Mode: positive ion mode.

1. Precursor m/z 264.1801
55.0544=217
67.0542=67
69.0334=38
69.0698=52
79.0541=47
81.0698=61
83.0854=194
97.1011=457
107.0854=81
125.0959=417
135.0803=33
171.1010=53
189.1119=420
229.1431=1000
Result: Tentatively 9-(3-hydroxypropoxy)-9-oxononanoic acid, O=C(O)CCCCCCCC(=O)OCCCO or a related isomer (C12H22O5, [M+NH4]+). Observed at 301 s.
Peak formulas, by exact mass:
- 229.1431: C12H21O4+ (loss of H2O + NH3)
- 189.1119: C9H17O4+ (loss of C3H9NO)
- 171.1010: C9H15O3+ (loss of C3H11NO2)
- 125.0959: C8H13O+ (loss of C4H13NO4)
- 107.0854: C8H11+ (loss of C4H15NO5)
- 97.1011: C7H13+ (loss of C5H13NO5)
- 83.0854: C6H11+ (loss of C6H15NO5)
- 81.0698: C6H9+ (loss of C6H17NO5)
- 79.0541: C6H7+ (loss of C6H19NO5)
- 69.0698: C5H9+ (loss of C7H17NO5)
- 67.0542: C5H7+ (loss of C7H19NO5)
- 55.0544: C4H7+
Ranked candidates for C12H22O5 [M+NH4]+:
- 9-(3-hydroxypropoxy)-9-oxononanoic acid, O=C(O)CCCCCCCC(=O)OCCCO 31%
- 9-(2-hydroxypropoxy)-9-oxononanoic acid, CC(O)COC(=O)CCCCCCCC(=O)O 19%
- other 50%

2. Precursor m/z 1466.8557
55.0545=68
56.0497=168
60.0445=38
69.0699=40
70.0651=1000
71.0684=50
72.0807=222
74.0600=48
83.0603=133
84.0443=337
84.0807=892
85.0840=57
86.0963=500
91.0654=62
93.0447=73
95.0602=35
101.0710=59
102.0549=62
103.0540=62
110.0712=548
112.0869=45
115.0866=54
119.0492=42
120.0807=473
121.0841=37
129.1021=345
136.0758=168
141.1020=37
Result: Small ions: 136.0758 C8H10NO+, 129.1021 C6H13N2O+, 120.0807 C8H10N+, 115.0866 C5H11N2O+, 110.0712 C5H8N3+, 103.0540 C8H7+, 102.0549 C4H8NO2+, 101.0710 C4H9N2O+, 93.0447 C5H5N2+, 86.0963 C5H12N+, 84.0807 C5H10N+, 84.0443 C4H6NO+, 83.0603 C4H7N2+, 72.0807 C4H10N+, 70.0651 C4H8N+, 56.0497 C3H6N+, 55.0545 C4H7+. Commonly read as 136.0758 (tyrosine immonium), 120.0807 (phenylalanine immonium), 110.0712 (histidine immonium), though other structures fit. Observed at 302 s.

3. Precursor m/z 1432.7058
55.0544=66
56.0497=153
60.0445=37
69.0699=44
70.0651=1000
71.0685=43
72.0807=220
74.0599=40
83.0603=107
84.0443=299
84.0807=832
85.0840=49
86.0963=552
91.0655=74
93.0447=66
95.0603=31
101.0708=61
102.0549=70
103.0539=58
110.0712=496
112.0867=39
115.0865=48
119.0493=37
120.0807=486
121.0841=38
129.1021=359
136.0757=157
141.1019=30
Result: Small ions: 136.0757 C8H10NO+, 129.1021 C6H13N2O+, 120.0807 C8H10N+, 110.0712 C5H8N3+, 103.0539 C8H7+, 102.0549 C4H8NO2+, 101.0708 C4H9N2O+, 93.0447 C5H5N2+, 86.0963 C5H12N+, 84.0807 C5H10N+, 84.0443 C4H6NO+, 83.0603 C4H7N2+, 72.0807 C4H10N+, 70.0651 C4H8N+, 56.0497 C3H6N+, 55.0544 C4H7+. Commonly read as 136.0757 (tyrosine immonium), 120.0807 (phenylalanine immonium), 110.0712 (histidine immonium), though other structures fit. Observed at 303 s.

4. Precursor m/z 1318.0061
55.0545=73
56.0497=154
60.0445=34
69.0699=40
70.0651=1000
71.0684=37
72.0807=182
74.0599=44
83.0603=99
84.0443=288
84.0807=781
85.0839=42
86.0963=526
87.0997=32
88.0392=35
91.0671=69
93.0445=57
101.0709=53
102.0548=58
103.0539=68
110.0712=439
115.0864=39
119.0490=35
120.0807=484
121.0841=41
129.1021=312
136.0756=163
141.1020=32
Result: Small ions: 136.0756 C8H10NO+, 129.1021 C6H13N2O+, 120.0807 C8H10N+, 110.0712 C5H8N3+, 103.0539 C8H7+, 102.0548 C4H8NO2+, 101.0709 C4H9N2O+, 93.0445 C5H5N2+, 86.0963 C5H12N+, 84.0807 C5H10N+, 84.0443 C4H6NO+, 83.0603 C4H7N2+, 72.0807 C4H10N+, 70.0651 C4H8N+, 56.0497 C3H6N+, 55.0545 C4H7+. Commonly read as 136.0756 (tyrosine immonium), 120.0807 (phenylalanine immonium), 110.0712 (histidine immonium), though other structures fit. Observed at 304 s.

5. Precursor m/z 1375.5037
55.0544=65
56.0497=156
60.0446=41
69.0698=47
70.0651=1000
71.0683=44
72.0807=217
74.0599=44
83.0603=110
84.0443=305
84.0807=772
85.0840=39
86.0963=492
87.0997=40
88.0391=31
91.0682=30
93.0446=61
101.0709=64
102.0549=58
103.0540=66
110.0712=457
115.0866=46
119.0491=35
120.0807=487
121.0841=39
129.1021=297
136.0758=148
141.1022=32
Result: Small ions: 136.0758 C8H10NO+, 129.1021 C6H13N2O+, 120.0807 C8H10N+, 110.0712 C5H8N3+, 103.0540 C8H7+, 102.0549 C4H8NO2+, 101.0709 C4H9N2O+, 93.0446 C5H5N2+, 86.0963 C5H12N+, 84.0807 C5H10N+, 84.0443 C4H6NO+, 83.0603 C4H7N2+, 72.0807 C4H10N+, 70.0651 C4H8N+, 56.0497 C3H6N+, 55.0544 C4H7+. Commonly read as 120.0807 (phenylalanine immonium), 110.0712 (histidine immonium), 86.0963 (leucine or isoleucine immonium), though other structures fit. Observed at 304 s.

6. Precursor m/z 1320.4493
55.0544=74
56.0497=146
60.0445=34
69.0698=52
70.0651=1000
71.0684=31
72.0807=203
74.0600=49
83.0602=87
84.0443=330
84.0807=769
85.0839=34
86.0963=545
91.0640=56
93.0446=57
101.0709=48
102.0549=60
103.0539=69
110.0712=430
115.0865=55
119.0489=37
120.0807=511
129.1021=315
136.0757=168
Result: Small ions: 136.0757 C8H10NO+, 129.1021 C6H13N2O+, 120.0807 C8H10N+, 115.0865 C5H11N2O+, 110.0712 C5H8N3+, 103.0539 C8H7+, 102.0549 C4H8NO2+, 93.0446 C5H5N2+, 86.0963 C5H12N+, 84.0807 C5H10N+, 84.0443 C4H6NO+, 83.0602 C4H7N2+, 72.0807 C4H10N+, 70.0651 C4H8N+, 69.0698 C5H9+, 56.0497 C3H6N+, 55.0544 C4H7+. Commonly read as 136.0757 (tyrosine immonium), 120.0807 (phenylalanine immonium), 110.0712 (histidine immonium), though other structures fit. Observed at 305 s.

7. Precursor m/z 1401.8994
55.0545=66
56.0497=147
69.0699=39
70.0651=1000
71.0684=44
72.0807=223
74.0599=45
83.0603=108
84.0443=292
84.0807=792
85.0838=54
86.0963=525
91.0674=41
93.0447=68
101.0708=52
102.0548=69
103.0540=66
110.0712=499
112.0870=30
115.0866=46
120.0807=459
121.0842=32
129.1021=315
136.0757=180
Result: Small ions: 136.0757 C8H10NO+, 129.1021 C6H13N2O+, 120.0807 C8H10N+, 110.0712 C5H8N3+, 103.0540 C8H7+, 102.0548 C4H8NO2+, 101.0708 C4H9N2O+, 93.0447 C5H5N2+, 86.0963 C5H12N+, 84.0807 C5H10N+, 84.0443 C4H6NO+, 83.0603 C4H7N2+, 72.0807 C4H10N+, 70.0651 C4H8N+, 56.0497 C3H6N+, 55.0545 C4H7+. Commonly read as 136.0757 (tyrosine immonium), 120.0807 (phenylalanine immonium), 110.0712 (histidine immonium), though other structures fit. Observed at 310 s.

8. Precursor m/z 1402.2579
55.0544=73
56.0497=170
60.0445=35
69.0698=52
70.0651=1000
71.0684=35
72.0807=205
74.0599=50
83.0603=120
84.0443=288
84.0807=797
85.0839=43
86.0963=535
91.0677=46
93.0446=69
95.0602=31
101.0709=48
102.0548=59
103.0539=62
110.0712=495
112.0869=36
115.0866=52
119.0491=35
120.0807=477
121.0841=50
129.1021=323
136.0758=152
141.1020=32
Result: Small ions: 136.0758 C8H10NO+, 129.1021 C6H13N2O+, 120.0807 C8H10N+, 115.0866 C5H11N2O+, 110.0712 C5H8N3+, 103.0539 C8H7+, 102.0548 C4H8NO2+, 93.0446 C5H5N2+, 86.0963 C5H12N+, 84.0807 C5H10N+, 84.0443 C4H6NO+, 83.0603 C4H7N2+, 72.0807 C4H10N+, 70.0651 C4H8N+, 69.0698 C5H9+, 56.0497 C3H6N+, 55.0544 C4H7+. Commonly read as 136.0758 (tyrosine immonium), 120.0807 (phenylalanine immonium), 110.0712 (histidine immonium), though other structures fit. Observed at 314 s.

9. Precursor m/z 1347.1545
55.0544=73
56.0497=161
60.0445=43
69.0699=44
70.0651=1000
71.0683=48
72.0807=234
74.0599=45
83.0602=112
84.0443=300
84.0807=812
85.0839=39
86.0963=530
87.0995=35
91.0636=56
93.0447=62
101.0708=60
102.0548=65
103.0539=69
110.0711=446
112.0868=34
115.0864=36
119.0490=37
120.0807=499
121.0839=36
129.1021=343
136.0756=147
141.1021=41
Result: Small ions: 136.0756 C8H10NO+, 129.1021 C6H13N2O+, 120.0807 C8H10N+, 110.0711 C5H8N3+, 103.0539 C8H7+, 102.0548 C4H8NO2+, 101.0708 C4H9N2O+, 93.0447 C5H5N2+, 86.0963 C5H12N+, 84.0807 C5H10N+, 84.0443 C4H6NO+, 83.0602 C4H7N2+, 72.0807 C4H10N+, 70.0651 C4H8N+, 56.0497 C3H6N+, 55.0544 C4H7+. Commonly read as 120.0807 (phenylalanine immonium), 110.0711 (histidine immonium), 86.0963 (leucine or isoleucine immonium), though other structures fit. Observed at 314 s.

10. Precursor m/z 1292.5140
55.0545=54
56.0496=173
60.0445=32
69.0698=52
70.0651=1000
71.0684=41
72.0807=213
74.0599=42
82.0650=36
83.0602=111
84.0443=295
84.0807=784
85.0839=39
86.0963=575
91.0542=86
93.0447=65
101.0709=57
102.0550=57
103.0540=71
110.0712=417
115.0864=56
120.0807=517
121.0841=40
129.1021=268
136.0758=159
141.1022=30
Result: Small ions: 136.0758 C8H10NO+, 129.1021 C6H13N2O+, 120.0807 C8H10N+, 115.0864 C5H11N2O+, 110.0712 C5H8N3+, 103.0540 C8H7+, 102.0550 C4H8NO2+, 101.0709 C4H9N2O+, 93.0447 C5H5N2+, 91.0542 C7H7+, 86.0963 C5H12N+, 84.0807 C5H10N+, 84.0443 C4H6NO+, 83.0602 C4H7N2+, 72.0807 C4H10N+, 70.0651 C4H8N+, 69.0698 C5H9+, 56.0496 C3H6N+, 55.0545 C4H7+. Commonly read as 136.0758 (tyrosine immonium), 120.0807 (phenylalanine immonium), 110.0712 (histidine immonium), though other structures fit. Observed at 315 s.

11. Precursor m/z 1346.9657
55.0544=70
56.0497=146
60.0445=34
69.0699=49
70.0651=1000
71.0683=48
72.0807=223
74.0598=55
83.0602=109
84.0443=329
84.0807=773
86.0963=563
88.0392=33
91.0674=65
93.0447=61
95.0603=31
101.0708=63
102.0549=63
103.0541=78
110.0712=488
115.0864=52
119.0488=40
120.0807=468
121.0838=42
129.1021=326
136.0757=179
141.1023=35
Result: Small ions: 136.0757 C8H10NO+, 129.1021 C6H13N2O+, 120.0807 C8H10N+, 115.0864 C5H11N2O+, 110.0712 C5H8N3+, 103.0541 C8H7+, 102.0549 C4H8NO2+, 101.0708 C4H9N2O+, 93.0447 C5H5N2+, 86.0963 C5H12N+, 84.0807 C5H10N+, 84.0443 C4H6NO+, 83.0602 C4H7N2+, 74.0598 C3H8NO+, 72.0807 C4H10N+, 70.0651 C4H8N+, 56.0497 C3H6N+, 55.0544 C4H7+. Commonly read as 136.0757 (tyrosine immonium), 120.0807 (phenylalanine immonium), 110.0712 (histidine immonium), though other structures fit. Observed at 315 s.

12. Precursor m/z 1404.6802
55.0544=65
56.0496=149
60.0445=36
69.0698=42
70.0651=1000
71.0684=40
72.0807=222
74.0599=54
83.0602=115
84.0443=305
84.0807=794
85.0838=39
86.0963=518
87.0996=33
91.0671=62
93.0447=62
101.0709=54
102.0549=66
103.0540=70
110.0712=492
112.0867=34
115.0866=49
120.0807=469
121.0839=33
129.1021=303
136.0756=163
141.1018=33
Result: Small ions: 136.0756 C8H10NO+, 129.1021 C6H13N2O+, 120.0807 C8H10N+, 110.0712 C5H8N3+, 103.0540 C8H7+, 102.0549 C4H8NO2+, 101.0709 C4H9N2O+, 93.0447 C5H5N2+, 86.0963 C5H12N+, 84.0807 C5H10N+, 84.0443 C4H6NO+, 83.0602 C4H7N2+, 74.0599 C3H8NO+, 72.0807 C4H10N+, 70.0651 C4H8N+, 56.0496 C3H6N+, 55.0544 C4H7+. Commonly read as 136.0756 (tyrosine immonium), 120.0807 (phenylalanine immonium), 110.0712 (histidine immonium), though other structures fit. Observed at 316 s.

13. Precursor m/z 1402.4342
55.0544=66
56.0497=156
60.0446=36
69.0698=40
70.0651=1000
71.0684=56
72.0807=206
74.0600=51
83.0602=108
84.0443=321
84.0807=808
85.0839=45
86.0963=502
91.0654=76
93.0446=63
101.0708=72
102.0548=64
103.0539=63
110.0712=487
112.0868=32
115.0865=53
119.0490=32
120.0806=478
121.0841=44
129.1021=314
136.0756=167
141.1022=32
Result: Small ions: 136.0756 C8H10NO+, 129.1021 C6H13N2O+, 120.0806 C8H10N+, 115.0865 C5H11N2O+, 110.0712 C5H8N3+, 103.0539 C8H7+, 102.0548 C4H8NO2+, 101.0708 C4H9N2O+, 93.0446 C5H5N2+, 86.0963 C5H12N+, 84.0807 C5H10N+, 84.0443 C4H6NO+, 83.0602 C4H7N2+, 74.0600 C3H8NO+, 72.0807 C4H10N+, 70.0651 C4H8N+, 56.0497 C3H6N+, 55.0544 C4H7+. Commonly read as 136.0756 (tyrosine immonium), 120.0806 (phenylalanine immonium), 110.0712 (histidine immonium), though other structures fit. Observed at 317 s.

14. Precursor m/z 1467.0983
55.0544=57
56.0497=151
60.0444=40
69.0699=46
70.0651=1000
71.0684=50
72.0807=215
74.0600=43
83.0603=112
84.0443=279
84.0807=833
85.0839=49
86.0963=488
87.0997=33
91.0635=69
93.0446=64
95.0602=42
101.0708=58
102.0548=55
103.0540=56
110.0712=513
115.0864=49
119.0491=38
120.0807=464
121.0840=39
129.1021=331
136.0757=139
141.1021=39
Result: Small ions: 136.0757 C8H10NO+, 129.1021 C6H13N2O+, 120.0807 C8H10N+, 110.0712 C5H8N3+, 103.0540 C8H7+, 102.0548 C4H8NO2+, 101.0708 C4H9N2O+, 93.0446 C5H5N2+, 86.0963 C5H12N+, 84.0807 C5H10N+, 84.0443 C4H6NO+, 83.0603 C4H7N2+, 72.0807 C4H10N+, 70.0651 C4H8N+, 56.0497 C3H6N+, 55.0544 C4H7+. Commonly read as 120.0807 (phenylalanine immonium), 110.0712 (histidine immonium), 86.0963 (leucine or isoleucine immonium), though other structures fit. Observed at 317 s.

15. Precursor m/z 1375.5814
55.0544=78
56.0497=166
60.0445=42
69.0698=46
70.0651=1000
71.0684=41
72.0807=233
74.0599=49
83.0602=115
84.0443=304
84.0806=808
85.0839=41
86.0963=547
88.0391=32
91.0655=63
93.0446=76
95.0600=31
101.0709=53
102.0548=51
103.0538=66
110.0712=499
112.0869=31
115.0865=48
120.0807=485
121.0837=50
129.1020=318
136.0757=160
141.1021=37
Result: Small ions: 136.0757 C8H10NO+, 129.1020 C6H13N2O+, 120.0807 C8H10N+, 110.0712 C5H8N3+, 103.0538 C8H7+, 102.0548 C4H8NO2+, 101.0709 C4H9N2O+, 93.0446 C5H5N2+, 86.0963 C5H12N+, 84.0806 C5H10N+, 84.0443 C4H6NO+, 83.0602 C4H7N2+, 72.0807 C4H10N+, 70.0651 C4H8N+, 56.0497 C3H6N+, 55.0544 C4H7+. Commonly read as 136.0757 (tyrosine immonium), 120.0807 (phenylalanine immonium), 110.0712 (histidine immonium), though other structures fit. Observed at 319 s.

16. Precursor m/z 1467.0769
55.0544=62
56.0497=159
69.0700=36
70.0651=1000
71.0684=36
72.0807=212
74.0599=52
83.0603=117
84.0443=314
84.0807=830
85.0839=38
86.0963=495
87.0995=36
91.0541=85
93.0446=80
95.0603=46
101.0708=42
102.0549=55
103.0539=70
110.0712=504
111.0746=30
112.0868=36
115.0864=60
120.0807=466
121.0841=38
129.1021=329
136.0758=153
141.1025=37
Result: Small ions: 136.0758 C8H10NO+, 129.1021 C6H13N2O+, 120.0807 C8H10N+, 115.0864 C5H11N2O+, 110.0712 C5H8N3+, 103.0539 C8H7+, 102.0549 C4H8NO2+, 93.0446 C5H5N2+, 91.0541 C7H7+, 86.0963 C5H12N+, 84.0807 C5H10N+, 84.0443 C4H6NO+, 83.0603 C4H7N2+, 74.0599 C3H8NO+, 72.0807 C4H10N+, 70.0651 C4H8N+, 56.0497 C3H6N+, 55.0544 C4H7+. Commonly read as 136.0758 (tyrosine immonium), 120.0807 (phenylalanine immonium), 110.0712 (histidine immonium), though other structures fit. Observed at 322 s.

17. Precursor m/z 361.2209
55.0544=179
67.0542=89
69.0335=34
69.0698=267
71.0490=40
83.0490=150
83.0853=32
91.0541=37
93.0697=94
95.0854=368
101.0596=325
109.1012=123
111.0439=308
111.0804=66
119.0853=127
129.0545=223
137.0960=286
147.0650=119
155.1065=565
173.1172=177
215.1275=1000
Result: Candidate ion formulas, none certain: C18H33O7+ (score 0.53, explains 100%). The first would be C18H32O7 as [M+H]+. Under C18H33O7+: peaks explained: 215.1275 C11H19O4+, 173.1172 C9H17O3+, 155.1065 C9H15O2+, 147.0650 C6H11O4+, 137.0960 C9H13O+, 129.0545 C6H9O3+, 119.0853 C9H11+, 111.0804 C7H11O+, 111.0439 C6H7O2+, 109.1012 C8H13+, 101.0596 C5H9O2+, 95.0854 C7H11+, 93.0697 C7H9+, 83.0490 C5H7O+, 71.0490 C4H7O+, 69.0698 C5H9+, 67.0542 C5H7+, 55.0544 C4H7+. Observed at 324 s.

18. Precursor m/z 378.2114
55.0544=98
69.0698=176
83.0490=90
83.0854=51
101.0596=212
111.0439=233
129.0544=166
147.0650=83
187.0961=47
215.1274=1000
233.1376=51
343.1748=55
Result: C17H32NO8+; most likely C17H28O8 as [M+NH4]+. No structure assigned. Observed at 325 s.
Peak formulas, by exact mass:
- 343.1748: C17H27O7+ (loss of H2O + NH3)
- 233.1376: C11H21O5+ (loss of C6H11NO3)
- 215.1274: C11H19O4+ (loss of C6H13NO4)
- 187.0961: C9H15O4+ (loss of C8H17NO4)
- 147.0650: C6H11O4+
- 129.0544: C6H9O3+
- 111.0439: C6H7O2+
- 101.0596: C5H9O2+
- 83.0854: C6H11+
- 83.0490: C5H7O+
- 69.0698: C5H9+
- 55.0544: C4H7+
Ranked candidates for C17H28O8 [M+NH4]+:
- CC(C)(COC(=O)CCCCC(=O)O)COC(=O)CCCCC(=O)O 30%
- 6-[5-(5-carboxypentanoyloxy)pentoxy]-6-oxohexanoic acid, O=C(O)CCCCC(=O)OCCCCCOC(=O)CCCCC(=O)O 10%
- 6-[3-(5-carboxypentanoyloxy)pentoxy]-6-oxohexanoic acid, CCC(CCOC(=O)CCCCC(=O)O)OC(=O)CCCCC(=O)O 7%
- 6-[4-(5-carboxypentanoyloxy)pentoxy]-6-oxohexanoic acid, CC(CCCOC(=O)CCCCC(=O)O)OC(=O)CCCCC(=O)O 4%
- other 49%

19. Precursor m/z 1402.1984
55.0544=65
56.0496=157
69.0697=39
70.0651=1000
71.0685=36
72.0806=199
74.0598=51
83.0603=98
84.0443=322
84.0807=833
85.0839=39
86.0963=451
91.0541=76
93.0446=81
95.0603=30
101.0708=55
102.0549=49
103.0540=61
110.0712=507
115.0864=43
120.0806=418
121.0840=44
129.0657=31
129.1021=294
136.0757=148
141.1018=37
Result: Small ions: 136.0757 C8H10NO+, 129.1021 C6H13N2O+, 120.0806 C8H10N+, 110.0712 C5H8N3+, 103.0540 C8H7+, 101.0708 C4H9N2O+, 93.0446 C5H5N2+, 91.0541 C7H7+, 86.0963 C5H12N+, 84.0807 C5H10N+, 84.0443 C4H6NO+, 83.0603 C4H7N2+, 74.0598 C3H8NO+, 72.0806 C4H10N+, 70.0651 C4H8N+, 56.0496 C3H6N+, 55.0544 C4H7+. Commonly read as 120.0806 (phenylalanine immonium), 110.0712 (histidine immonium), 86.0963 (leucine or isoleucine immonium), though other structures fit. Observed at 325 s.

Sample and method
Sample origin: Mus musculus
Instrument: Q Exactive
Study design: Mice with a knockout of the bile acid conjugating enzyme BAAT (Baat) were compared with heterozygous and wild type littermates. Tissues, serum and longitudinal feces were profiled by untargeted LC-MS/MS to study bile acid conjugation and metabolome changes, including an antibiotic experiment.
Genotype: wild type
Material: blood serum
Extract: 70% methanol
Dataset: BAAT knockout mouse metabolome
Keywords: Mouse, bile acid, BAAT
